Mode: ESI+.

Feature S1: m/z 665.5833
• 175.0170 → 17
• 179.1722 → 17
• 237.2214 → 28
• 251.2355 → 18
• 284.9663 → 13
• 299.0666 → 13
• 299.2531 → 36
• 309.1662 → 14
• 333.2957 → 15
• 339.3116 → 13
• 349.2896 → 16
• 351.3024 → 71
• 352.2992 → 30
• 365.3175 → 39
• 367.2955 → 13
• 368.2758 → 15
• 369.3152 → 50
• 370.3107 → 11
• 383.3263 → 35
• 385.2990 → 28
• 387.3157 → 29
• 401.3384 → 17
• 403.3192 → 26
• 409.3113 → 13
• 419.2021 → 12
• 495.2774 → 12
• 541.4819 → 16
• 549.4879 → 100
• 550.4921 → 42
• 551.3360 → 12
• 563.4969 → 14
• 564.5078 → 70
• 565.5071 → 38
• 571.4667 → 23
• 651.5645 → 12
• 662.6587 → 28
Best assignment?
The ion is C40H77N2O5+. This scan alone may not settle the call. It comes off at 10.8 min.

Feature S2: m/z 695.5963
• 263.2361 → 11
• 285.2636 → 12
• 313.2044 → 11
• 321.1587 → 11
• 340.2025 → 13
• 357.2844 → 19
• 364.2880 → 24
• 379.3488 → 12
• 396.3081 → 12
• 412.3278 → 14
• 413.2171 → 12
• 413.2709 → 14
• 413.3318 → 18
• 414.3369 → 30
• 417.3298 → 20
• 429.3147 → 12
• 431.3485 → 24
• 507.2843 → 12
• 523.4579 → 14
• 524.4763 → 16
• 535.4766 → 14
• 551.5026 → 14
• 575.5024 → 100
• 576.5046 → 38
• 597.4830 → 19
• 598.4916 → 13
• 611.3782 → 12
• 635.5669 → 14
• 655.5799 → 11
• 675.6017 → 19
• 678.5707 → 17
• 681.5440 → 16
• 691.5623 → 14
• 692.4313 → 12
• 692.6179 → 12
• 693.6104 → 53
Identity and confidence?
Ion formula probably C46H79O4+. This scan alone may not settle the call. Much of the strong signal is not assigned to this ion. It comes off at 11.2 min.

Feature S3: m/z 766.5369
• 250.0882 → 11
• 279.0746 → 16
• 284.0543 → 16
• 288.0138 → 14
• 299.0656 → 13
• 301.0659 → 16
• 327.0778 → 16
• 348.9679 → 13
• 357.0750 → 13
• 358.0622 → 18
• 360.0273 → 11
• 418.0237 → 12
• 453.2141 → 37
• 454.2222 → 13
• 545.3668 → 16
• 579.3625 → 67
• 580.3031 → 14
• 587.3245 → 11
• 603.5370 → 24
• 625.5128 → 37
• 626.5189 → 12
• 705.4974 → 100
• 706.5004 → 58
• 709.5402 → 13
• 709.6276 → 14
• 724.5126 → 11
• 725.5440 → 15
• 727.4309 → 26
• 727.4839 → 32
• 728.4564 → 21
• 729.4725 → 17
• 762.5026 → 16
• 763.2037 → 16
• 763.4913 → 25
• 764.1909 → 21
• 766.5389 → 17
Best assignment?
Ion formula probably C43H77NO8P+. Much of the strong signal is not assigned to this ion. It comes off at 11.2 min.

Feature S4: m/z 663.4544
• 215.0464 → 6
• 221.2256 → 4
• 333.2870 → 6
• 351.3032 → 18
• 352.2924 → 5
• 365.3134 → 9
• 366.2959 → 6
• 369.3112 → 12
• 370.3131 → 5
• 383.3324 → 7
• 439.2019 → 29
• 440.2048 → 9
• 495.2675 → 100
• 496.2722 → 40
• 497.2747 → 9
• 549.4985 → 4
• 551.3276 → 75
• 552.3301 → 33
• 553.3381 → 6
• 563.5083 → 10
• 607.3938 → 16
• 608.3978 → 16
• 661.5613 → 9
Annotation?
Likely Tris(2,4-di-tert-butylphenyl)phosphate, CC(C)(C)c1ccc(OP(=O)(Oc2ccc(C(C)(C)C)cc2C(C)(C)C)Oc2ccc(C(C)(C)C)cc2C(C)(C)C)c(C(C)(C)C)c1 (C42H63O4P, [M+H]+). It comes off at 11.4 min.
Peak formulas, by exact mass: 608.3978 = C38H57O4P+•; 551.3276 = C34H48O4P+ (loss of C8H16); 495.2675 = C30H40O4P+ (loss of C12H24); 439.2019 = C26H32O4P+; 221.2256 = C16H29+; 215.0464 = C9H12O4P+
Ranked candidates for C42H63O4P [M+H]+: Tris(2,4-di-tert-butylphenyl)phosphate, CC(C)(C)c1ccc(OP(=O)(Oc2ccc(C(C)(C)C)cc2C(C)(C)C)Oc2ccc(C(C)(C)C)cc2C(C)(C)C)c(C(C)(C)C)c1 80%; something else 20%

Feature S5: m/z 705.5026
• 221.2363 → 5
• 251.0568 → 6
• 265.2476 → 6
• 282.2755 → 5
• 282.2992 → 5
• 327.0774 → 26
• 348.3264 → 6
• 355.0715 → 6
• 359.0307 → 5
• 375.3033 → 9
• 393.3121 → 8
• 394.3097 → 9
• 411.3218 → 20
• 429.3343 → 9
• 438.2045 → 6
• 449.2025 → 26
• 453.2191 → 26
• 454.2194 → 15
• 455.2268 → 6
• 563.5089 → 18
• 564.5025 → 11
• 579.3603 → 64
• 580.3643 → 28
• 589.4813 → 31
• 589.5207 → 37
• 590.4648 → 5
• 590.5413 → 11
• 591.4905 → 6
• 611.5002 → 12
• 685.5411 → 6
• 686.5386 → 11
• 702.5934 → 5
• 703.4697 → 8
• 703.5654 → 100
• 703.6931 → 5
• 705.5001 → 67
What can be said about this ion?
Ion formula probably C45H70O4P+. This scan alone may not settle the call. It comes off at 11.2 min.

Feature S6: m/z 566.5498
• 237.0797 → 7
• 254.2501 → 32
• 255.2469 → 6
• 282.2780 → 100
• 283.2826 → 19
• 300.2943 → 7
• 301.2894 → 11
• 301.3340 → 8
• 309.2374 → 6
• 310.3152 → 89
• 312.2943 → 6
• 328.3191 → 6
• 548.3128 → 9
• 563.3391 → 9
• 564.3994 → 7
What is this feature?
The ion is C36H72NO3+. This scan alone may not settle the call. It comes off at 10.9 min.

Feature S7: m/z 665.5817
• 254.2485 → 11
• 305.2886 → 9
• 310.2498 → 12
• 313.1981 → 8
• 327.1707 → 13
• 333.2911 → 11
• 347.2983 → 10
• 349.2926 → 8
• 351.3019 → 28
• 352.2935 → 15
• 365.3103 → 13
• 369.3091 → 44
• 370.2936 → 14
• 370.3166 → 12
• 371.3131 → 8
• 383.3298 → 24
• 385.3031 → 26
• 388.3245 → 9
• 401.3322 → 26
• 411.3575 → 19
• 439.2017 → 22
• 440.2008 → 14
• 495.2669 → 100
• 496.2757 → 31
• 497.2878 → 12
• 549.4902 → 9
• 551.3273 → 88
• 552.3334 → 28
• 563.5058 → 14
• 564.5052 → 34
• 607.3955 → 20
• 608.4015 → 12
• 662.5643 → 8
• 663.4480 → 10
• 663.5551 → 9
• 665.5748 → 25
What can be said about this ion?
Ion formula probably C40H77N2O5+. This scan alone may not settle the call. Much of the strong signal is not assigned to this ion. It comes off at 11.3 min.

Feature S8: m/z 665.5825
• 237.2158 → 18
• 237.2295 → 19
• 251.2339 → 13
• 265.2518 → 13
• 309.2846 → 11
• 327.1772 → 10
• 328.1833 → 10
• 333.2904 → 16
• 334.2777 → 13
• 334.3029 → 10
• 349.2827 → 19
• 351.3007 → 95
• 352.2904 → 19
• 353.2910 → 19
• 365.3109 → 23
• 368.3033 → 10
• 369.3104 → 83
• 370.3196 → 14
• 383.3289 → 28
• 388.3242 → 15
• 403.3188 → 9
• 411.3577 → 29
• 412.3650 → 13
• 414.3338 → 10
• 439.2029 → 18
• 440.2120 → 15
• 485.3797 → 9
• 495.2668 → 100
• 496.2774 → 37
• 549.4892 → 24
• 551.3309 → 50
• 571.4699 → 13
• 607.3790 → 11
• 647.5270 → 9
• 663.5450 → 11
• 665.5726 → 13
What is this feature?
Ion formula probably C40H77N2O5+. It comes off at 11.4 min.

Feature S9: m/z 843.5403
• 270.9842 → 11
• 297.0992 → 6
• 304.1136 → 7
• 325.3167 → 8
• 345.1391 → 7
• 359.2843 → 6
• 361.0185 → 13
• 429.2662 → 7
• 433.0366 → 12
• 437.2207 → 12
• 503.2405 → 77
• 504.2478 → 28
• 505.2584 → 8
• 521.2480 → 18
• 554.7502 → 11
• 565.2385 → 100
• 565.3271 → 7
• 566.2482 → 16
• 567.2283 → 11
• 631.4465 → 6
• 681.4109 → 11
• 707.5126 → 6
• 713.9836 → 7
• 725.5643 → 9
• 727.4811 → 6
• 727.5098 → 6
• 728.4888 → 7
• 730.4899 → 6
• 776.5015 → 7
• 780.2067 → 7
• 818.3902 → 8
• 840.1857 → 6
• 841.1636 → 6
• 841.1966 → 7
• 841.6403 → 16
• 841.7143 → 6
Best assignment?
Ion formula probably C53H71N4O5+. It comes off at 11.4 min.

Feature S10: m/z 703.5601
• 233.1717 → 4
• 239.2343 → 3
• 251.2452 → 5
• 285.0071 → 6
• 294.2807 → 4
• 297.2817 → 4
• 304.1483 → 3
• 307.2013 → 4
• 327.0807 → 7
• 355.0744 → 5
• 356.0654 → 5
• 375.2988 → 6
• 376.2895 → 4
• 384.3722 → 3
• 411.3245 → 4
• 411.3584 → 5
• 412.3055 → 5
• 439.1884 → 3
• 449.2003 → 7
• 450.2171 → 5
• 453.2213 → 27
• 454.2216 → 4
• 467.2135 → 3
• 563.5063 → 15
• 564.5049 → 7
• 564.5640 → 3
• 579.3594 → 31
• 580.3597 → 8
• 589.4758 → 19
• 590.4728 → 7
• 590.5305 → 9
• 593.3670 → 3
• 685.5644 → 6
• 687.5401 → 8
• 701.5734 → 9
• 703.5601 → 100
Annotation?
Ion formula probably C40H76N2NaO6+. This ion alone may not settle the call. It comes off at 11.2 min.

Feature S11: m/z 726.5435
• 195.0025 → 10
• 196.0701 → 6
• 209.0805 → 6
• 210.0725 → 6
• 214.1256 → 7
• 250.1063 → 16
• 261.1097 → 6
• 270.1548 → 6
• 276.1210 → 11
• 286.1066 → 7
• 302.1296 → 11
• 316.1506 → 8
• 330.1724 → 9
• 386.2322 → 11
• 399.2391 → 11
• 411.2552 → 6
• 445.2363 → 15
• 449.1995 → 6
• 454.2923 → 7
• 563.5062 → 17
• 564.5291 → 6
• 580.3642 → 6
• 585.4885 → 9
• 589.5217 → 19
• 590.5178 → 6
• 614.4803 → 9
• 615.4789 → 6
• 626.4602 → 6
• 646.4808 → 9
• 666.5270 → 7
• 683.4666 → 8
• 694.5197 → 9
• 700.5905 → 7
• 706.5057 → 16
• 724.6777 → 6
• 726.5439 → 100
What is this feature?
Ion formula probably C41H77NO7P+. It comes off at 10.8 min.
Peak formulas, by exact mass: 726.5439 = precursor; 694.5197 = C40H73NO6P+ (loss of CH4O); 646.4808 = C35H69NO7P+ (loss of C6H8); 615.4789 = C38H66NO3P+•; 585.4885 = C38H65O4+ (loss of C3H12NO3P); 563.5062 = C39H65NO+•; 454.2923 = C21H45NO7P+; 445.2363 = C22H38O7P+; 386.2322 = C23H32NO4+; 316.1506 = C11H27NO7P+; 286.1066 = C16H16NO4+; 276.1210 = C8H23NO7P+; 261.1097 = C8H22O7P+; 250.1063 = C13H16NO4+; 209.0805 = C11H13O4+

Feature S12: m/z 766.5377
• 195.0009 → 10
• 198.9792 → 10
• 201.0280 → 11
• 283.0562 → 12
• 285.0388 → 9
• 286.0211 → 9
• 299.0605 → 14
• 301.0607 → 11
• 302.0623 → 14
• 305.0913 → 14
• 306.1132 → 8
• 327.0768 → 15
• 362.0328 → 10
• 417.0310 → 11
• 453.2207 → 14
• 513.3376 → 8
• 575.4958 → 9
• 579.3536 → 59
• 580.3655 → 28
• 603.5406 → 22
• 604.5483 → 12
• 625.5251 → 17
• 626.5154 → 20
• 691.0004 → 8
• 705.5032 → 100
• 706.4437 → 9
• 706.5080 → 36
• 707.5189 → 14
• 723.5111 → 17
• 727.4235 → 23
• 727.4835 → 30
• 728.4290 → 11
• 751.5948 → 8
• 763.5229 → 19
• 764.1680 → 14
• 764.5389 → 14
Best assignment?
Ion formula probably C43H77NO8P+. It comes off at 11.2 min.

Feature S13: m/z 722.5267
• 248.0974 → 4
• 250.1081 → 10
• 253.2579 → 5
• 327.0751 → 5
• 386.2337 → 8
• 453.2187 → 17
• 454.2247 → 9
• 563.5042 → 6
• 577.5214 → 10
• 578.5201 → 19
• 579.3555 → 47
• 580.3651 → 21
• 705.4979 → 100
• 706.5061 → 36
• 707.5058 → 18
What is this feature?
Ion formula probably C45H73NO4P+. This ion alone may not settle the call. It comes off at 11.1 min.
Peak formulas, by exact mass: 707.5058 = C44H70NO4P+•; 706.5061 = C45H71O4P+•; 705.4979 = C45H70O4P+ (loss of NH3); 580.3651 = C36H53O4P+•; 453.2187 = C27H34O4P+

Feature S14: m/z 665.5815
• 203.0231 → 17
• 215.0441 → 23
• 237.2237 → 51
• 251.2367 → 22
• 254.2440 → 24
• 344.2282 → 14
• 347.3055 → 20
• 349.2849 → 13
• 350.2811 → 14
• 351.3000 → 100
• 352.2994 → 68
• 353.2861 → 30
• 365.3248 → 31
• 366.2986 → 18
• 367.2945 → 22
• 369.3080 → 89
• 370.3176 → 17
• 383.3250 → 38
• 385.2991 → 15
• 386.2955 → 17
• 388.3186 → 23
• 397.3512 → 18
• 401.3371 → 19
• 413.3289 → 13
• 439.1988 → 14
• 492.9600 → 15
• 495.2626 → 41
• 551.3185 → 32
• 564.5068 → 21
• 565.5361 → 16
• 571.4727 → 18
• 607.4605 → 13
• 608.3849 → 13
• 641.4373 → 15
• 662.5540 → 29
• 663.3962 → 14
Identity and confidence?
Ion formula probably C40H77N2O5+. It comes off at 11.3 min.

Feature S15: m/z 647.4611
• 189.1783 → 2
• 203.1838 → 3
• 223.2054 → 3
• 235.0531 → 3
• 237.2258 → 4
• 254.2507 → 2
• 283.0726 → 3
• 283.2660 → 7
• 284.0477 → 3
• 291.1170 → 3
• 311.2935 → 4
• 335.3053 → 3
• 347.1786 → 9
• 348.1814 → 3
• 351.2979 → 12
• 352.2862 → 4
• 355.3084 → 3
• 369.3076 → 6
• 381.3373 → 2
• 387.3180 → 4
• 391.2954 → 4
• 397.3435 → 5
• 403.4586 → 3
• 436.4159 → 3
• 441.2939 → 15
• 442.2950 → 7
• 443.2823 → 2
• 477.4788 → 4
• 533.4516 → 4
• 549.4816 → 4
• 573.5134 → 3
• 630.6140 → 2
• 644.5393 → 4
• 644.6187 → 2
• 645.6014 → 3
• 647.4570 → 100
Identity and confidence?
Ion formula probably C42H64O3P+. This scan alone may not settle the call. It comes off at 10.9 min.

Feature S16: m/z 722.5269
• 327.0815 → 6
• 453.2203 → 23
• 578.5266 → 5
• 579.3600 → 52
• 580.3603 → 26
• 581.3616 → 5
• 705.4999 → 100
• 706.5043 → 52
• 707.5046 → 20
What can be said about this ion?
Ion formula probably C45H73NO4P+. This ion alone may not settle the call. It comes off at 11.3 min.
Peak formulas, by exact mass: 707.5046 = C44H70NO4P+•; 705.4999 = C45H70O4P+ (loss of NH3); 579.3600 = C36H52O4P+ (loss of C9H21N); 453.2203 = C27H34O4P+

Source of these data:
Instrument: maXis
This injection: run type: blank; method: C18 reversed phase, ESI, maXis Q-TOF
Study: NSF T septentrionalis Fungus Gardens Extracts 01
